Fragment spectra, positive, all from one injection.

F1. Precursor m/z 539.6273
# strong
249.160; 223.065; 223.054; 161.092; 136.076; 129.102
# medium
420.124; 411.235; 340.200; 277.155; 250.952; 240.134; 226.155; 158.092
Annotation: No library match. Formula: undetermined. Fragments with one fitting formula: 161.092 C6H13N2O3+, 158.092 C6H12N3O2+, 136.076 C8H10NO+, 129.102 C6H13N2O+.

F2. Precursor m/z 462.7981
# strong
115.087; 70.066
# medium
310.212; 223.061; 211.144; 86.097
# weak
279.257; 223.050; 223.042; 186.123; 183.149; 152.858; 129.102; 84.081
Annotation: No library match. Formula: undetermined. Fragments with one fitting formula: 129.102 C6H13N2O+, 115.087 C5H11N2O+, 86.097 C5H12N+, 84.081 C5H10N+, 70.066 C4H8N+.

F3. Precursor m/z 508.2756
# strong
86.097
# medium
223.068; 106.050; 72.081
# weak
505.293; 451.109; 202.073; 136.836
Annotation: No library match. Formula: undetermined. Fragments with one fitting formula: 106.050 C3H8NO3+, 86.097 C5H12N+, 72.081 C4H10N+.
